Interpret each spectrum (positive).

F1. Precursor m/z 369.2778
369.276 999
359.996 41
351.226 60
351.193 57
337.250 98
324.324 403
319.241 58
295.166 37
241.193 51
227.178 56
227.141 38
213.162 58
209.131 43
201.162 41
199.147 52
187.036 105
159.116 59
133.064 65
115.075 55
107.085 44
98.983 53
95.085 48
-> Ion formula probably C25H37O2+. Estimated probability 0.69. Eluted at 571 s.
Peak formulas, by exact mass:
95.085: C7H11+
107.085: C8H11+
115.075: C6H11O2+
133.064: C9H9O+
159.116: C12H15+
199.147: C15H19+
201.162: C15H21+
209.131: C16H17+
213.162: C16H21+
227.141: C16H19O+
227.178: C17H23+
241.193: C18H25+
319.241: C24H31+ (CH6O2 lost)
337.250: C24H33O+ (CH4O lost)
369.276: C25H37O2+ precursor
Ranked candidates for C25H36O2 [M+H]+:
Variecolin, C=C(C)C1CCC2(C)CCC3(C)CC4C(C)CC(=O)C4C(C=O)=CCC3C12 (24%)
not listed (76%)

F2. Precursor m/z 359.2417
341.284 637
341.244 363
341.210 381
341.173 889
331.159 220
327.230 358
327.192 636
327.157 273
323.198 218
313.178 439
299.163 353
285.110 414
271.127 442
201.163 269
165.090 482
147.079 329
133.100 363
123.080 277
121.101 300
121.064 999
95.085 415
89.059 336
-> Ion formula probably C19H35O6+. Another ion of the same compound would help confirm this. Eluted at 600 s.

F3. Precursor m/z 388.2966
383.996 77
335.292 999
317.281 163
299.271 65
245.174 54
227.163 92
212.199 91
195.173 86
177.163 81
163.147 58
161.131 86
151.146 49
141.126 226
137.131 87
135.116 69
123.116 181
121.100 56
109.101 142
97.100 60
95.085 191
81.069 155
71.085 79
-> Small ions: 163.147 C12H19+, 161.131 C12H17+, 141.126 C9H17O+, 137.131 C10H17+, 135.116 C10H15+, 123.116 C9H15+, 121.100 C9H13+, 109.101 C8H13+, 97.100 C7H13+, 95.085 C7H11+, 81.069 C6H9+, 71.085 C5H11+. No formula scored well. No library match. Eluted at 625 s.

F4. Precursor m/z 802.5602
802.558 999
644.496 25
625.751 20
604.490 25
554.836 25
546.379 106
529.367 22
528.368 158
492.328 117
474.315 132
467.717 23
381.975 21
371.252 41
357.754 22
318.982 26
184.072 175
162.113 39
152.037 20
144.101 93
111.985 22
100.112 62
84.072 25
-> Small ions: 144.101 C7H14NO2+, 100.112 C6H14N+. No formula scored well. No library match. Eluted at 626 s.

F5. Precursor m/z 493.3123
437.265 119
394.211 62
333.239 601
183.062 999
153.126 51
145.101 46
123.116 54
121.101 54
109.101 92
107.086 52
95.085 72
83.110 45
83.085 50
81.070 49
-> Ion formula probably C26H46NaO7+. Estimated probability 0.81. Eluted at 635 s.
Peak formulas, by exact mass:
81.070: C6H9+
83.085: C6H11+
95.085: C7H11+
107.086: C8H11+
109.101: C8H13+
121.101: C9H13+
123.116: C9H15+
145.101: C11H13+
153.126: C10H17O+
183.062: C7H12NaO4+
333.239: C19H34NaO3+

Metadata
Source given for the study: environmental samples
Mass spectrometer: LTQ Orbitrap Elite
This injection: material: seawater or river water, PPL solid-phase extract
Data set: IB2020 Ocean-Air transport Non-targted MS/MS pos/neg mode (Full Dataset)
